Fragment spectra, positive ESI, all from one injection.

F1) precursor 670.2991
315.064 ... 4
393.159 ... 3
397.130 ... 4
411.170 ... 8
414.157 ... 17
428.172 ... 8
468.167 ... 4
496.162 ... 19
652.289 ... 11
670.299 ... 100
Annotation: Precursor loses H2O to 652.289. No formula scored well. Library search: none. Retention time: 148 s.

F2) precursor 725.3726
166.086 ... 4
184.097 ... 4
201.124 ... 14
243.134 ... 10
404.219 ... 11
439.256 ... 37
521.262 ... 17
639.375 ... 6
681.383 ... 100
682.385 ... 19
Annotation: Precursor loses CO2 to 681.383. No formula scored well. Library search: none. Retention time: 153 s.

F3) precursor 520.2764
110.097 ... 13 C7H12N+
127.123 ... 22 C7H15N2+
155.118 ... 42 C8H15N2O+
212.140 ... 17 C10H18N3O2+
283.213 ... 26 C14H27N4O2+
311.208 ... 37 C15H27N4O3+
459.260 ... 22 C24H35N4O5+ (CH3NO2 lost)
476.288 ... 100 C24H38N5O5+ (CO2 lost)
477.291 ... 16
520.277 ... 38 C25H38N5O7+ precursor
Annotation: Tentative composition C25H38N5O7+. Another ion of the same compound would help confirm this. Confidence 0.58. Retention time: 146 s.

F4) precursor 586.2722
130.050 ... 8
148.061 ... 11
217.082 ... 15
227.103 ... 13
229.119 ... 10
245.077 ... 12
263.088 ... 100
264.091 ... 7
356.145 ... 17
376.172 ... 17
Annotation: By mass alone: 148.061 C5H10NO4+, 130.050 C5H8NO3+. No formula scored well. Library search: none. Retention time: 147 s.

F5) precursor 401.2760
102.091 ... 5 C5H12NO+
128.107 ... 16 C7H14NO+
171.113 ... 9 C8H15N2O2+
185.129 ... 15 C9H17N2O2+
201.124 ... 22 C9H17N2O3+
227.139 ... 100 C11H19N2O3+
228.143 ... 5
243.134 ... 5 C11H19N2O4+
257.150 ... 5 C12H21N2O4+
401.276 ... 9 C19H37N4O5+ precursor
Annotation: C19H37N4O5+; most likely C19H36N4O5 as [M+H]+. No structure assigned. A better scan would help confirm this. Confidence 0.80. Retention time: 153 s.

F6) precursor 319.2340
120.081 ... 60 C8H10N+
121.084 ... 18
166.086 ... 100 C9H12NO2+
167.090 ... 40
201.123 ... 14 C9H17N2O3+
231.113 ... 77
232.117 ... 54
277.119 ... 32
277.155 ... 8
278.122 ... 27
Annotation: C14H31N4O4+; most likely C14H30N4O4 as [M+H]+. No structure assigned. A better scan would help confirm this. Confidence 0.86. Retention time: 152 s.
Structure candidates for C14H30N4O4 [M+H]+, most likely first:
- NCCCCCN(O)C(=O)CCC(=O)NCCCCCNO (in silico): 14%
- NCCCCCN(O)C(=O)CCC(=O)N(O)CCCCCN (in silico): 3%
- something else: 83%

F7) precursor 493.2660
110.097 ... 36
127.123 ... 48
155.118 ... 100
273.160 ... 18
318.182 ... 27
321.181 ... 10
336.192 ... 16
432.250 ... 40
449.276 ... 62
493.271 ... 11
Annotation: Precursor loses CO2 to 449.276. By mass alone: 155.118 C8H15N2O+, 127.123 C7H15N2+, 110.097 C7H12N+. Ranked ion formulas (unconfirmed): C24H37N4O7+, score 0.32. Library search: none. Retention time: 152 s.

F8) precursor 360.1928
116.071 ... 16 C5H10NO2+
120.081 ... 6 C8H10N+
201.124 ... 17 C9H17N2O3+
217.134 ... 100 C13H17N2O+
218.137 ... 8
245.129 ... 37 C14H17N2O2+
263.139 ... 15 C14H19N2O3+ (C5H7NO lost)
360.192 ... 4 C19H26N3O4+ precursor
Annotation: [M+H]+ of C19H25N3O4; probably Pro-Phe-Pro, O=C(NC(Cc1ccccc1)C(=O)N1CCCC1C(=O)O)C1CCCN1 or a near isomer. Confidence 0.73. Retention time: 157 s.
Structure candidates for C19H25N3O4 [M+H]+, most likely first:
- Pro-Phe-Pro, O=C(NC(Cc1ccccc1)C(=O)N1CCCC1C(=O)O)C1CCCN1: 73%
- Phe-Pro-Pro, NC(Cc1ccccc1)C(=O)N1CCCC1C(=O)N1CCCC1C(=O)O: 8%
- something else: 19%

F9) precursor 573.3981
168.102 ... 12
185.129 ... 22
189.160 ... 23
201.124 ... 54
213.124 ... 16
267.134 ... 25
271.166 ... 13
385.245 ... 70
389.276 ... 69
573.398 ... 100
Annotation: By mass alone: 168.102 C9H14NO2+. No formula scored well. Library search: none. Retention time: 156 s.

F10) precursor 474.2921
100.039 ... 15 C4H6NO2+
175.144 ... 5 C8H19N2O2+
201.124 ... 100 C9H17N2O3+
202.127 ... 4
243.134 ... 11 C11H19N2O4+
257.150 ... 6 C12H21N2O4+
283.129 ... 12 C13H19N2O5+
300.156 ... 15 C13H22N3O5+
Annotation: C21H40N5O7+; most likely C21H39N5O7 as [M+H]+. No structure assigned. Confidence 0.78. Retention time: 152 s.

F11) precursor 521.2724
141.102 ... 11 C7H13N2O+
183.124 ... 19 C8H15N4O+
301.166 ... 8 C16H21N4O2+
321.181 ... 6 C17H25N2O4+
364.199 ... 25 C17H26N5O4+
418.234 ... 10 C22H32N3O5+
460.256 ... 12 C23H34N5O5+ (CH3NO2 lost)
477.283 ... 100 C23H37N6O5+ (CO2 lost)
478.286 ... 17
521.272 ... 19 C24H37N6O7+ precursor
Annotation: Tentative composition C24H37N6O7+. Confidence 0.60. Retention time: 153 s.

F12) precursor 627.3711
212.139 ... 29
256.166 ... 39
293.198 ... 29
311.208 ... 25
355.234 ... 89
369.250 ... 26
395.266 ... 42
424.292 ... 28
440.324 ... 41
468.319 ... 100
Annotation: Precursor loses C8H13NO5 to 424.292. No formula scored well. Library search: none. Retention time: 152 s.

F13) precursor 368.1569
101.060 ... 8 C5H9O2+
111.044 ... 69 C6H7O2+
129.055 ... 7 C6H9O3+
147.113 ... 6 C6H15N2O2+
152.057 ... 100 C5H6N5O+
180.088 ... 4 C7H10N5O+
193.097 ... 15 C10H13N2O2+
217.107 ... 9 C10H17O5+
221.092 ... 5 C11H13N2O3+
Annotation: C15H22N5O6+; most likely C15H21N5O6 as [M+H]+. No structure assigned. Confidence 0.83. Retention time: 154 s.

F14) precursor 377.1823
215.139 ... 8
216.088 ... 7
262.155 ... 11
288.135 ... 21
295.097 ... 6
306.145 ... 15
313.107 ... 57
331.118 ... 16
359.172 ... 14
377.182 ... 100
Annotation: Tentative composition C18H25N4O5+. Retention time: 147 s.

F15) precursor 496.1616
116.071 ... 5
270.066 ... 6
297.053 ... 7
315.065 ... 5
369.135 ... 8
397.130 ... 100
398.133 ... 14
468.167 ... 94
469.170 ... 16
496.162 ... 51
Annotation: Precursor loses CO to 468.167. By mass alone: 116.071 C5H10NO2+. No formula scored well. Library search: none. Retention time: 149 s.

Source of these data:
Organism or sample type: Flavobacterium sp. FV08
MS platform: Q Exactive
Run details: method: C18 reverse phase, positive mode, Q Exactive; medium: R2A; strain: Flavobacterium sp. FV08; extract: methanol-water (1:1); material: culture supernatant
Data set: Populus trees 153 microbial isolates
